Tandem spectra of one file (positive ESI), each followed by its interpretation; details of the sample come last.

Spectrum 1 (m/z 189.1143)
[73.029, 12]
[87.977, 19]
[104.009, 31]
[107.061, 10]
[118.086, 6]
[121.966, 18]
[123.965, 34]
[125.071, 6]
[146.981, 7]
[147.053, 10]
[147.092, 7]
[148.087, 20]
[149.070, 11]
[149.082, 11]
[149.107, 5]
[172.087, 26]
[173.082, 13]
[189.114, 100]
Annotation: The ion is C10H13N4+. This scan alone may not settle the call. RT 7.7 min.

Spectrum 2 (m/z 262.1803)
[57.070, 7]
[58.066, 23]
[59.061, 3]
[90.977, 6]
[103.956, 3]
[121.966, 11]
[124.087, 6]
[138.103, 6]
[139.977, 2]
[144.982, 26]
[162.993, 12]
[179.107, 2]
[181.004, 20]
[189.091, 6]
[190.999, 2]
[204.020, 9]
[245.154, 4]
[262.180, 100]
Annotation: The ion is C16H24NO2+. This scan alone may not settle the call. RT 7.7 min.

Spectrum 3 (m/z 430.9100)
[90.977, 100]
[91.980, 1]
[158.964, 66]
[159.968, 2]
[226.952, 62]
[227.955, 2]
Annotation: Likely inorganic or metal-containing ion. Estimated probability 0.80. RT 7.7 min.

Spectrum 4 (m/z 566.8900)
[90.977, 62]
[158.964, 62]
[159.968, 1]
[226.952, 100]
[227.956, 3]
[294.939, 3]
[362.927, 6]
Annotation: Likely inorganic or metal-containing ion. Estimated probability 0.80. RT 7.7 min.

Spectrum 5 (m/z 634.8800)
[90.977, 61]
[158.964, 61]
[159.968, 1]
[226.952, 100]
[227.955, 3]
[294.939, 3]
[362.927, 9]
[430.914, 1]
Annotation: Likely inorganic or metal-containing ion. Estimated probability 0.80. RT 7.7 min.

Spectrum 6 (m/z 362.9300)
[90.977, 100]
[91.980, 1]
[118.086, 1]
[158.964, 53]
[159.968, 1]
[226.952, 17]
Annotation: Likely salt cluster ion: C2H9O10SNa6+. Estimated probability 0.97. RT 7.7 min.

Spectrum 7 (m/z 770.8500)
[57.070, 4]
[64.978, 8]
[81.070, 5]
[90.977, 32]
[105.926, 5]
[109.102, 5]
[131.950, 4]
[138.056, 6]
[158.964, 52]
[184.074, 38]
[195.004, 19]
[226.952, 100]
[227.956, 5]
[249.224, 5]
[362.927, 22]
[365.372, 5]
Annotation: Fragments with one fitting formula: 138.056 C7H8NO2+, 109.102 C8H13+. RT 7.7 min.

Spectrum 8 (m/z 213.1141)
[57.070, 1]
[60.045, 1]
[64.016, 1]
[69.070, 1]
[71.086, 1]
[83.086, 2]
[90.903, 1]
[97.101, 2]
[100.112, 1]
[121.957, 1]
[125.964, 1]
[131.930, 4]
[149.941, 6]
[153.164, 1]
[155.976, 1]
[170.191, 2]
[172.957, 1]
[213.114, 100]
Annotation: Likely inorganic or metal-containing ion. This scan alone may not settle the call. Estimated probability 0.78. RT 7.7 min.

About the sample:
Sample origin: Homo sapiens
Acquired on: Q Exactive
Material: feces
Extract: ethanol-water (9:1)
Method: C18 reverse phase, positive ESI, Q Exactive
Time: day 3
